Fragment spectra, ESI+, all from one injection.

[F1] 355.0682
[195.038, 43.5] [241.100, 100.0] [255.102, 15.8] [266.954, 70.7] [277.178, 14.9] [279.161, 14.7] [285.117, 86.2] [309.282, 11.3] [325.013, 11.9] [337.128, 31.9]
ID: Reads as siloxane background ion. A better scan would help confirm this. Confidence 0.93. It comes off at 5.6 min.

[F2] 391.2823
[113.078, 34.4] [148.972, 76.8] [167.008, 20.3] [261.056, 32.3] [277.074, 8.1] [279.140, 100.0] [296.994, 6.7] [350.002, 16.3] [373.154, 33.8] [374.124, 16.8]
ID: Best ion formula, uncertain: C24H39O4+. A better scan would help confirm this. Some main peaks are unassigned, so the spectrum may be mixed. It comes off at 5.7 min.

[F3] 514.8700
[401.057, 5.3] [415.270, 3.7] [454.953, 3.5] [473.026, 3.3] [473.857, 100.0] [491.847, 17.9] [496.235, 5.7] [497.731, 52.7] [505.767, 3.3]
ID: Reads as inorganic or metal-containing ion. A better scan would help confirm this. Confidence 0.78. It comes off at 5.7 min.

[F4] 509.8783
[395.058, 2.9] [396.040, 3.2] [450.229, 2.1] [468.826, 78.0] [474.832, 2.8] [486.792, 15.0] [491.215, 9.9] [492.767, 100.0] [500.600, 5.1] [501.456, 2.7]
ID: Reads as inorganic or metal-containing ion. A better scan would help confirm this. Confidence 0.76. It comes off at 5.9 min.

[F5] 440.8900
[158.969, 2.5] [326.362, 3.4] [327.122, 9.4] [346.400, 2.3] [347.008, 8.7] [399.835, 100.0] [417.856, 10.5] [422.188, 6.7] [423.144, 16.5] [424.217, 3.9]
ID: Reads as inorganic or metal-containing ion. A better scan would help confirm this. Confidence 0.77. It comes off at 5.9 min.

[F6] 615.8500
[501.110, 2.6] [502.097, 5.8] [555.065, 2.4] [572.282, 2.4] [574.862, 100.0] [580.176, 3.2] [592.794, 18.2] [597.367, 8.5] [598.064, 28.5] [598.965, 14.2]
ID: Reads as inorganic or metal-containing ion. A better scan would help confirm this. Confidence 0.78. It comes off at 5.9 min.

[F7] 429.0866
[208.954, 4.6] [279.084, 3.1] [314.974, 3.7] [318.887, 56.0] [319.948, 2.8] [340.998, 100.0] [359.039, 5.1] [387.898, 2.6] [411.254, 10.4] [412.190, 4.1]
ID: Reads as siloxane background ion. A better scan would help confirm this. Confidence 0.93. It comes off at 6.1 min.

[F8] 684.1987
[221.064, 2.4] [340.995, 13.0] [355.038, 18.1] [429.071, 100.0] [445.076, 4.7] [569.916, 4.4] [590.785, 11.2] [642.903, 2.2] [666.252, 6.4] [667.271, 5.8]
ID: Reads as siloxane background ion. A better scan would help confirm this. Confidence 0.93. It comes off at 6.1 min.

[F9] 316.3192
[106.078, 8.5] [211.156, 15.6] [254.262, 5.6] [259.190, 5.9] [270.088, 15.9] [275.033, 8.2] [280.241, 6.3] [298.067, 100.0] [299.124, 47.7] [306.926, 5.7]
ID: Best ion formula, uncertain: C19H42NO2+. Some main peaks are unassigned, so the spectrum may be mixed. It comes off at 6.2 min.

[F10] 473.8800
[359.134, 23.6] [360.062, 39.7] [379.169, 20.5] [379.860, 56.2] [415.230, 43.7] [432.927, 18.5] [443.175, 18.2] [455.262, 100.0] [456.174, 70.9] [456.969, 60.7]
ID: Reads as inorganic or metal-containing ion. A better scan would help confirm this. Confidence 0.76. It comes off at 6.3 min.

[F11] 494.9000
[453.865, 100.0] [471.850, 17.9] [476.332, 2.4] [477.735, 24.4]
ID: Reads as inorganic or metal-containing ion. Confidence 0.80. It comes off at 6.3 min.

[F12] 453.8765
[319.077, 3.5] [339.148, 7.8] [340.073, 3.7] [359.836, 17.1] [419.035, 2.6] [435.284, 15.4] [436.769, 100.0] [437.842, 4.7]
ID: Reads as inorganic or metal-containing ion. A better scan would help confirm this. Confidence 0.78. It comes off at 6.4 min.

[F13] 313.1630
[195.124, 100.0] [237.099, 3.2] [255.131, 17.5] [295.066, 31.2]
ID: Best ion formula, uncertain: C16H25O6+. A better scan would help confirm this. It comes off at 6.5 min.

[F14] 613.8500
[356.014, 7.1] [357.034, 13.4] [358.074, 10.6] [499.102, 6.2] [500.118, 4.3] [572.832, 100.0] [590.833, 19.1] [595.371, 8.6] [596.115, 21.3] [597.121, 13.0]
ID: Reads as inorganic or metal-containing ion. A better scan would help confirm this. Confidence 0.78. It comes off at 6.6 min.

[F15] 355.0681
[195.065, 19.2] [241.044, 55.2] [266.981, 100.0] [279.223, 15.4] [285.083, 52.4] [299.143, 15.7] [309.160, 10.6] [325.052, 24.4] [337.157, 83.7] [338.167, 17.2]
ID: Reads as siloxane background ion. A better scan would help confirm this. Confidence 0.93. It comes off at 6.7 min.

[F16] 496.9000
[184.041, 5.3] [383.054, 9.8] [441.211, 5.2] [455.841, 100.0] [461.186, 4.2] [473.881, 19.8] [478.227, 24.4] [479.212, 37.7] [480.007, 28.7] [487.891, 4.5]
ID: Reads as inorganic or metal-containing ion. A better scan would help confirm this. Confidence 0.78. It comes off at 6.8 min.

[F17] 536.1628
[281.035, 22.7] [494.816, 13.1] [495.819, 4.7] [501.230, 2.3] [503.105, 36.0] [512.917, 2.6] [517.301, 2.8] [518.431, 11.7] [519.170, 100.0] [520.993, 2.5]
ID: Reads as siloxane background ion. A better scan would help confirm this. Confidence 0.93. It comes off at 6.9 min.

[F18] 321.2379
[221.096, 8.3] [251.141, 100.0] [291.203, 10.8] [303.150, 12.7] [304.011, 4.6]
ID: Best ion formula, uncertain: C18H34NaO3+. A better scan would help confirm this. Some main peaks are unassigned, so the spectrum may be mixed. It comes off at 7.0 min.

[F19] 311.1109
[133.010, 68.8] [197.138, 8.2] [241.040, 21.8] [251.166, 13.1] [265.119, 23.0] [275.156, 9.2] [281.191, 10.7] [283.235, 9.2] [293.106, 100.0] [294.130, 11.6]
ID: Best ion formula, uncertain: C16H15N4O3+. A better scan would help confirm this. Some main peaks are unassigned, so the spectrum may be mixed. It comes off at 7.0 min.

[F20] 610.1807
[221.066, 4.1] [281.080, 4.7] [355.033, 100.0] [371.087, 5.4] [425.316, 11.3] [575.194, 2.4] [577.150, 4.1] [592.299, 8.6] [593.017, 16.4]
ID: Reads as siloxane background ion. A better scan would help confirm this. Confidence 0.93. It comes off at 7.1 min.

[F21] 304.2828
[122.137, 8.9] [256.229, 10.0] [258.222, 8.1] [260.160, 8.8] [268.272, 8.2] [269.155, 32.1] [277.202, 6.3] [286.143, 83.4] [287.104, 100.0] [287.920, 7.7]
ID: Ion formula C17H38NO3+; adduct and structure open. A better scan would help confirm this. Some main peaks are unassigned, so the spectrum may be mixed. It comes off at 7.1 min.

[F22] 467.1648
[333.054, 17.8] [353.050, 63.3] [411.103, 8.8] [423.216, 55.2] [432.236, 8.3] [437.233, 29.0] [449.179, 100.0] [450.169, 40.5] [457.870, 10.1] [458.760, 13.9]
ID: Best ion formula, uncertain: C24H28NaO8+. Some main peaks are unassigned, so the spectrum may be mixed. It comes off at 7.2 min.

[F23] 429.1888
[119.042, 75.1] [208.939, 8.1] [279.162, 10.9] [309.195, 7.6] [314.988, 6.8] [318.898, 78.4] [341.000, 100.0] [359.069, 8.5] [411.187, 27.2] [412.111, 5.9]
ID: Reads as metal adduct ion. A better scan would help confirm this. Confidence 0.95. It comes off at 7.2 min.

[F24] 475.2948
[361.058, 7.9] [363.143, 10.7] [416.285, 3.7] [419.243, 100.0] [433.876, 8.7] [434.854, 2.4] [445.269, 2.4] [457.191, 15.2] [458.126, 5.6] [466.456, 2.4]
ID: Best ion formula, uncertain: C28H44O4P+. A better scan would help confirm this. Some main peaks are unassigned, so the spectrum may be mixed. It comes off at 7.2 min.

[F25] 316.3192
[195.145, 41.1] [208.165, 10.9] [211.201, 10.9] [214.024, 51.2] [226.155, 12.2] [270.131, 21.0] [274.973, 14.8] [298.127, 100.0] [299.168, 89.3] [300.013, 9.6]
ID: Best ion formula, uncertain: C19H42NO2+. Some main peaks are unassigned, so the spectrum may be mixed. It comes off at 7.2 min.

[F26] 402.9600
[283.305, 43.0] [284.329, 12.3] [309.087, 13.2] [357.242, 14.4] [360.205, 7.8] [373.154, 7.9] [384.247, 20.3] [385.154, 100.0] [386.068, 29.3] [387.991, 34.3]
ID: Reads as inorganic or metal-containing ion. A better scan would help confirm this. Confidence 0.57. It comes off at 7.3 min.

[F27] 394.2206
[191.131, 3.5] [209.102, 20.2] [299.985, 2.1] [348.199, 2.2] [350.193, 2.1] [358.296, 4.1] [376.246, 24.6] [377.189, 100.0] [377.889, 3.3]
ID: Ion formula C21H32NO6+; adduct and structure open. A better scan would help confirm this. It comes off at 7.3 min.

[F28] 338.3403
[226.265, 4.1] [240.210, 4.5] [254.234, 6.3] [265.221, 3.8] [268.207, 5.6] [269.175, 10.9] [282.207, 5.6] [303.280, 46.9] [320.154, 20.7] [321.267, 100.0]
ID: Ion formula C22H44NO+; adduct and structure open. A better scan would help confirm this. Some main peaks are unassigned, so the spectrum may be mixed. It comes off at 7.5 min.

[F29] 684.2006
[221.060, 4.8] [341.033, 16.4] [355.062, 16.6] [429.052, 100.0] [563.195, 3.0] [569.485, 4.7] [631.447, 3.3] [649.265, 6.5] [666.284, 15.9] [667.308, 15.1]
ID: Reads as siloxane background ion. A better scan would help confirm this. Confidence 0.93. It comes off at 7.5 min.

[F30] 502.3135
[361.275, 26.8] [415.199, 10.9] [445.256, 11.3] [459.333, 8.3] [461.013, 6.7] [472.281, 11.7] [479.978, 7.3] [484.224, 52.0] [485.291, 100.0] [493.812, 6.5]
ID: Best ion formula, uncertain: C29H44NO6+. A better scan would help confirm this. It comes off at 7.6 min.

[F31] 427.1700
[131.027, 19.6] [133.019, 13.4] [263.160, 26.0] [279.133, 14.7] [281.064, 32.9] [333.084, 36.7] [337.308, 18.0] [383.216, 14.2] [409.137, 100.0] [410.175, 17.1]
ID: Best ion formula, uncertain: C22H28NaO7+. Another ion of the same compound would help confirm this. Some main peaks are unassigned, so the spectrum may be mixed. It comes off at 7.6 min.

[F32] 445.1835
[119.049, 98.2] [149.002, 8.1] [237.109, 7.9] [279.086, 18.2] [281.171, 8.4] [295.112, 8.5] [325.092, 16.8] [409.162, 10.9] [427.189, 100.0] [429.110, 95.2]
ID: Ion formula C24H29O8+; adduct and structure open. A better scan would help confirm this. Some main peaks are unassigned, so the spectrum may be mixed. It comes off at 7.7 min.

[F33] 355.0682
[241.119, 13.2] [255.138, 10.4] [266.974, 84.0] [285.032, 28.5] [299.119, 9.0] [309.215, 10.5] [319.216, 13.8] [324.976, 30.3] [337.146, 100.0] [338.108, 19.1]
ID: Reads as siloxane background ion. A better scan would help confirm this. Confidence 0.93. It comes off at 7.7 min.

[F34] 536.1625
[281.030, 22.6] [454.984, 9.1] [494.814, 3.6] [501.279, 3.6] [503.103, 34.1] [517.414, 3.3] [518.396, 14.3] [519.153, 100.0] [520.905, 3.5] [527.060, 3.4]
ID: Reads as siloxane background ion. A better scan would help confirm this. Confidence 0.93. It comes off at 8.0 min.

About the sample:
Organism or sample type: Homo sapiens
Acquired on: LTQ Orbitrap Velos
Preparation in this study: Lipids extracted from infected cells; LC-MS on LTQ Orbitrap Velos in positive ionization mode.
Material: cells
Strain: 2B4
Time: 0 h post-infection
Treatment: icSARS-CoV infection
Method: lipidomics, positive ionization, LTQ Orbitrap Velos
Dose: MOI 5
Title: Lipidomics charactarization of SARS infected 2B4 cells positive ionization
